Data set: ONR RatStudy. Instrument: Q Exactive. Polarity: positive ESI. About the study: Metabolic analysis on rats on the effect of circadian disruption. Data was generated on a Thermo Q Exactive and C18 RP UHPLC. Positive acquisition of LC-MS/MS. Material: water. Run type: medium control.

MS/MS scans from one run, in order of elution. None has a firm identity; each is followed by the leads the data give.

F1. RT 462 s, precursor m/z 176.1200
    176.118 = 100 "C10H14N3+ precursor"
    135.092 = 5 "C8H11N2+"
    136.087 = 5 "C7H10N3+"
    159.092 = 5 "C10H11N2+"
    118.086 = 5
    95.060 = 3 "C5H7N2+"
    134.071 = 3 "C7H8N3+"
    158.072 = 3
    148.087 = 2 "C8H10N3+"
    136.099 = 2 "C8H12N2+•"
What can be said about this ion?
Tentative composition C10H14N3+. Confidence 0.85.

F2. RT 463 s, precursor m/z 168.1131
    109.076 = 100 "C6H9N2+"
    168.113 = 62 "C8H14N3O+ precursor"
    124.087 = 58 "C6H10N3+"
    59.061 = 36 "C2H7N2+"
    126.102 = 29 "C6H12N3+"
    125.090 = 28
    110.097 = 28 "C7H12N+"
    125.082 = 24
    127.123 = 22
    150.066 = 18
Best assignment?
Ion C8H14N3O+, likely [M+H]+ of C8H13N3O; structure open. Confidence 0.83.

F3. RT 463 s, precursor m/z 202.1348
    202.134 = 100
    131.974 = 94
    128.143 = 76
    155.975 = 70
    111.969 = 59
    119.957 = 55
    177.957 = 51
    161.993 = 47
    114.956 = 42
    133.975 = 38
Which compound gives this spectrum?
Tentative composition C12H16N3+. A better scan would help confirm this. Some main peaks are unassigned, so the spectrum may be mixed.
